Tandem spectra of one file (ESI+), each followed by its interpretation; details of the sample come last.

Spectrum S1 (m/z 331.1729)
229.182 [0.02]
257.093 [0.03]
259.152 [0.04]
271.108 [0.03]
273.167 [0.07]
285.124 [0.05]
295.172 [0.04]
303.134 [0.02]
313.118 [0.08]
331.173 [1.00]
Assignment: Tentative composition C14H28NaO7+. This ion alone may not settle the call. Eluted at 446 s.

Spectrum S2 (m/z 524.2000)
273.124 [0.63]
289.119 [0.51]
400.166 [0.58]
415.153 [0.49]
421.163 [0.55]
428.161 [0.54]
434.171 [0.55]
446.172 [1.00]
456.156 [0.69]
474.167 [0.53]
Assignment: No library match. Formula: undetermined. Eluted at 594 s.

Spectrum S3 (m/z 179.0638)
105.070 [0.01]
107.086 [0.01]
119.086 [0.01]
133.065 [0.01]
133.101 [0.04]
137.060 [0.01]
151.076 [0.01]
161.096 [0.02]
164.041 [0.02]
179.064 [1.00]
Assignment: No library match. Formula: undetermined. Small ions: 119.086 C9H11+, 105.070 C8H9+. Eluted at 327 s.

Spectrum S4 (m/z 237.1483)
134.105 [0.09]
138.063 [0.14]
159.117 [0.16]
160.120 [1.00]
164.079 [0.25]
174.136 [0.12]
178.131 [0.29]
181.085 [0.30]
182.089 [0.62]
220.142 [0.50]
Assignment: The ion is C14H21O3+. This scan alone may not settle the call. Eluted at 558 s.

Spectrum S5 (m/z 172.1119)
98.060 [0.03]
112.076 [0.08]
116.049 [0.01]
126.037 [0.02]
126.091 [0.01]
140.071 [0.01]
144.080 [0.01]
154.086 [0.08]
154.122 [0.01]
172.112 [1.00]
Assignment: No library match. Formula: undetermined. Neutral losses: C2H4 to 144.080. Small ions: 144.080 C10H10N+, 116.049 C8H6N+. Eluted at 181 s.

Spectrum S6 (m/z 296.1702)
87.044 [0.38] = C4H7O2+
89.060 [0.44] = C4H9O2+
103.039 [1.00] = C4H7O3+ (C8H19NO4 lost)
131.070 [0.47] = C6H11O3+ (C6H15NO4 lost)
133.086 [0.35] = C6H13O3+ (C6H13NO4 lost)
147.065 [0.16] = C6H11O4+ (C6H15NO3 lost)
175.097 [0.23] = C8H15O4+ (C4H11NO3 lost)
177.112 [0.14] = C8H17O4+ (C4H9NO3 lost)
236.165 [0.15]
278.104 [0.11]
Assignment: Tentatively 1,4,7,10,13,16-hexaoxacyclooctadecan-2-one, O=C1COCCOCCOCCOCCOCCO1 (C12H22O7, [M+NH4]+). Eluted at 295 s.
Possible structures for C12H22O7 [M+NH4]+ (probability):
1,4,7,10,13,16-hexaoxacyclooctadecan-2-one, O=C1COCCOCCOCCOCCOCCO1 (63%)
other (37%)

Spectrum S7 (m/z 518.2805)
59.049 [0.09] = C3H7O+
86.096 [0.10]
87.044 [0.08] = C4H7O2+
89.060 [0.09] = C4H9O2+
103.039 [0.55] = C4H7O3+
117.055 [1.00] = C5H9O3+
133.086 [0.08] = C6H13O3+
161.081 [0.06] = C7H13O4+
173.128 [0.17]
201.124 [0.10]
Assignment: Tentatively COC(=O)COCCOCCOCCOCCOCCOCCOCCOCCOCC(=O)O (C21H40O13, [M+NH4]+). Eluted at 448 s.
Possible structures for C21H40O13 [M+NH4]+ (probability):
COC(=O)COCCOCCOCCOCCOCCOCCOCCOCCOCC(=O)O (64%)
other (36%)

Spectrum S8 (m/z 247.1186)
161.071 [0.03] = C9H9N2O+ (C3H6N2O lost)
174.102 [0.09] = C10H12N3+ (C2H3NO2 lost)
202.097 [0.42] = C11H12N3O+ (CH3NO lost)
219.124 [0.27] = C11H15N4O+ (CO lost)
229.097 [0.03]
247.120 [1.00] = precursor
Assignment: C12H15N4O2+; most likely C12H14N4O2 as [M+H]+. No structure assigned. Eluted at 176 s.

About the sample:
Source given for the study: environmental samples
Mass spectrometer: Q Exactive
Preparation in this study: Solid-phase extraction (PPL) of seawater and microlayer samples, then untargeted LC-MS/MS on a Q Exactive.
Extract: solid-phase extraction (PPL)
Setting: seaspray mesocosm
Material: total organic matter
Data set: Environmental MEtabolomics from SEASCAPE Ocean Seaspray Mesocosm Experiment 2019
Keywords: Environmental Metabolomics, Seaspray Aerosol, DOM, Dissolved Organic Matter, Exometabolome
